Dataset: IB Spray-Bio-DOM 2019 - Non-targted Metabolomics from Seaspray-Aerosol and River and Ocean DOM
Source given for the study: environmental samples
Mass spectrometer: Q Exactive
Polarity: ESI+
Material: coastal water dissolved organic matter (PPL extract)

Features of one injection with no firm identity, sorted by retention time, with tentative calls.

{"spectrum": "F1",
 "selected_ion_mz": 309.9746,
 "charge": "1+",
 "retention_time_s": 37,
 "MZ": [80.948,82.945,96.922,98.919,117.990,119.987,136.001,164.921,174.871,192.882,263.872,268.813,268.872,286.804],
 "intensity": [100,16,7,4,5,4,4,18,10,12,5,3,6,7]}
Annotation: Likely inorganic or metal-containing ion. (p = 0.80)

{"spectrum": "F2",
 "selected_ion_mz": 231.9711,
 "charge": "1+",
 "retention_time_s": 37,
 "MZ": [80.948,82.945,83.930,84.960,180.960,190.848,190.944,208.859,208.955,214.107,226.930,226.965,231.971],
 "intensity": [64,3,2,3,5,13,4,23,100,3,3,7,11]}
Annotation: Likely inorganic or metal-containing ion. (p = 0.80)

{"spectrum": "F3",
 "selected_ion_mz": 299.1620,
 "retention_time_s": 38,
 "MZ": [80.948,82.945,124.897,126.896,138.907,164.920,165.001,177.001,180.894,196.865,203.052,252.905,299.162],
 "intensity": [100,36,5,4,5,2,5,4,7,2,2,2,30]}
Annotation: Composition C17H24NaO3+; not identified further. Another ion of the same compound would help confirm this. Some main peaks are unassigned, so the spectrum may be mixed.

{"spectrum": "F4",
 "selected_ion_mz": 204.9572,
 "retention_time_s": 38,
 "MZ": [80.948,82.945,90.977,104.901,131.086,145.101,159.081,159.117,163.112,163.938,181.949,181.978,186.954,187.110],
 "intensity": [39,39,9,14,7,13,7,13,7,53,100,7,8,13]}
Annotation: Likely inorganic or metal-containing ion. A better scan would help confirm this. (p = 0.78)

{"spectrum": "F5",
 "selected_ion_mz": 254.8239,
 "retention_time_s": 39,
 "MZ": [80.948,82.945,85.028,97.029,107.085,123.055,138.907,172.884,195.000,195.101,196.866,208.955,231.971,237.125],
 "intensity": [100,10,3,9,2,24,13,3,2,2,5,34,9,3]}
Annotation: Likely inorganic or metal-containing ion. (p = 0.80)

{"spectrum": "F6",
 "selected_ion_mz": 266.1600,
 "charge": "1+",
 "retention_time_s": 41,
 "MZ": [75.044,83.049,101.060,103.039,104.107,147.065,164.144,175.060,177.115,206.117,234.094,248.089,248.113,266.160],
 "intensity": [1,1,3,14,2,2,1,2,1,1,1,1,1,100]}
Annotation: Tentative formulas, best first: C11H24NO6+ 0.71. Under C11H24NO6+: fragment formulas: 147.065 C6H11O4+, 103.039 C4H7O3+, 101.060 C5H9O2+, 83.049 C5H7O+, 75.044 C3H7O2+. Precursor loses C6H10O5 to 104.107.

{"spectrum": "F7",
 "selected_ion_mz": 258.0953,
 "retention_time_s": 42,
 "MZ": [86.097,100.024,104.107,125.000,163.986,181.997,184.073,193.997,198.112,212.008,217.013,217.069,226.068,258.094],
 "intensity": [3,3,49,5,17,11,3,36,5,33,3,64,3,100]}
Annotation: Small ions: 104.107 C5H14NO+, 86.097 C5H12N+.

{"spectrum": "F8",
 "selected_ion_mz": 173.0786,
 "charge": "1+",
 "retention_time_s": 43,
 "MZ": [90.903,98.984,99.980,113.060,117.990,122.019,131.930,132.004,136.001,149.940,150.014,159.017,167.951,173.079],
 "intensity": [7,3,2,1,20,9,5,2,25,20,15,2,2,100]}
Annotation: Tentative composition C6H14NaO4+. A better scan would help confirm this.

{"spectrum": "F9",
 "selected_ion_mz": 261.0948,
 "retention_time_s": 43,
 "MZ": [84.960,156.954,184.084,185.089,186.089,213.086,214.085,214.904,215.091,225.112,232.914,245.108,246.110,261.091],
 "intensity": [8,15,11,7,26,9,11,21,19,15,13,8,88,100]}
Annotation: Tentative composition C9H18NaO7+. This spectrum alone may not be enough to confirm it.

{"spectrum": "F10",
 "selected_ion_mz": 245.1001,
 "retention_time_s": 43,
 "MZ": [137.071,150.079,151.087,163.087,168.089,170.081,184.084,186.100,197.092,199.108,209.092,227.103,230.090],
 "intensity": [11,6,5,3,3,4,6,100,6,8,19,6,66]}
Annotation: Small ions: 151.087 C8H11N2O+, 137.071 C7H9N2O+.

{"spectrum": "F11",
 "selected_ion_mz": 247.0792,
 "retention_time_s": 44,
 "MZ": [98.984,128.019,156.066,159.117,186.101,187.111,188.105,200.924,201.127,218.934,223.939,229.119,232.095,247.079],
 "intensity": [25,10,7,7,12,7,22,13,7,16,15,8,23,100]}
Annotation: Small ions: 159.117 C12H15+, 156.066 C7H10NO3+.

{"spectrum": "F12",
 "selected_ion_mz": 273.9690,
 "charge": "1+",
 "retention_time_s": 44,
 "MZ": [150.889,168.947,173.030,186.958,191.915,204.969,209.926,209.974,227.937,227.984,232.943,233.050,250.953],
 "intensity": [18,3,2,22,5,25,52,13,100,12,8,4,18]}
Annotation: Likely inorganic or metal-containing ion. (p = 0.80)

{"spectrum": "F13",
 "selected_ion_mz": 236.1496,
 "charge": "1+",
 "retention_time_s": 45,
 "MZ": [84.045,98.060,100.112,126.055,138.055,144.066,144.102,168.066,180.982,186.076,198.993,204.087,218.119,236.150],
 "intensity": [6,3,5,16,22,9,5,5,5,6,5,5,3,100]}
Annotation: Small ions: 144.102 C7H14NO2+, 100.112 C6H14N+.

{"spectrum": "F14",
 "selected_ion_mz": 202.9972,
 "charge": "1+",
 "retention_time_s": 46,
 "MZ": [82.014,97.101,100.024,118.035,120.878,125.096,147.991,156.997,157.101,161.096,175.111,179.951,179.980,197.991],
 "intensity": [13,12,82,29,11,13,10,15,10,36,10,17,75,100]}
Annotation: No confident match or formula.

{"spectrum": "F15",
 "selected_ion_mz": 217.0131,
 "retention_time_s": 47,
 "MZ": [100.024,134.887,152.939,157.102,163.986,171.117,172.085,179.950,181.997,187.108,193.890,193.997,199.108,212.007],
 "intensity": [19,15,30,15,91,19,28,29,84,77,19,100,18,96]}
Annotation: No annotation.
